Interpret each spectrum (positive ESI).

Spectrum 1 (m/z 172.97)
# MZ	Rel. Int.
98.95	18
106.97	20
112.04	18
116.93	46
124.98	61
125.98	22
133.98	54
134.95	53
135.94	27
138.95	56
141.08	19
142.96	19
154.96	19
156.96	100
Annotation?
Reads as inorganic or metal-containing ion. This scan alone may not settle the call. (p = 0.78). Observed at 106 s.

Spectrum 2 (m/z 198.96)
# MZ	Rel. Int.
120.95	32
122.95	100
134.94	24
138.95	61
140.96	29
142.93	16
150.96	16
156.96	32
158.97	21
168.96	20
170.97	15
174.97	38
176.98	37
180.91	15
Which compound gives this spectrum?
Reads as inorganic or metal-containing ion. This scan alone may not settle the call. (p = 0.74). Observed at 95 s.

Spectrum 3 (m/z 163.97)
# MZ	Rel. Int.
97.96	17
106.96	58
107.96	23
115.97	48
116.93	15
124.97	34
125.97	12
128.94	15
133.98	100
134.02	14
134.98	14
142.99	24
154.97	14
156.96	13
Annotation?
Reads as inorganic or metal-containing ion. This scan alone may not settle the call. (p = 0.78). Observed at 62 s.

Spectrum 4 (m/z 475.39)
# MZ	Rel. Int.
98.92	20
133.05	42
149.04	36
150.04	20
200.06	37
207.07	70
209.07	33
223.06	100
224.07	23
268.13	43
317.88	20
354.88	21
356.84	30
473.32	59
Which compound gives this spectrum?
Best ion formula, uncertain: C29H51N2O3+. Observed at 72 s.

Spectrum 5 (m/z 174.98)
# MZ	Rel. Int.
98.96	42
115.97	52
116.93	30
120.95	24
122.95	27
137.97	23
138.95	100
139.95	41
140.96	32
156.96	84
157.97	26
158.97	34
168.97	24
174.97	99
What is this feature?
Reads as inorganic or metal-containing ion. This scan alone may not settle the call. (p = 0.61). Observed at 68 s.

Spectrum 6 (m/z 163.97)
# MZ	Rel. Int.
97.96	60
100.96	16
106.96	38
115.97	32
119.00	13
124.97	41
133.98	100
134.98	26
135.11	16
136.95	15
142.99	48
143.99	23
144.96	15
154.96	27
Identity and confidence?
Reads as inorganic or metal-containing ion. This scan alone may not settle the call. (p = 0.76). Observed at 97 s.

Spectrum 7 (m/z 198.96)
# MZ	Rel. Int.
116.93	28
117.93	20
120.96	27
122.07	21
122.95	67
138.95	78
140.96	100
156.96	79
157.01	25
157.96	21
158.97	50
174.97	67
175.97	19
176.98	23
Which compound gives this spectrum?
Reads as inorganic or metal-containing ion. This scan alone may not settle the call. (p = 0.78). Observed at 64 s.

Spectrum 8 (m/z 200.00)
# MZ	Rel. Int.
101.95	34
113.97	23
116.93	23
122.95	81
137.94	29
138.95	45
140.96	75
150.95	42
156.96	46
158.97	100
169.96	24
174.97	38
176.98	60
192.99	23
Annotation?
Reads as inorganic or metal-containing ion. This scan alone may not settle the call. (p = 0.77). Observed at 103 s.

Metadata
Organism or sample type: Acropora yongei
MS platform: maXis
Material: coral tissue extract
Extract: 70% methanol
Method: C18 UPLC, positive ESI, maXis Q-TOF
Title: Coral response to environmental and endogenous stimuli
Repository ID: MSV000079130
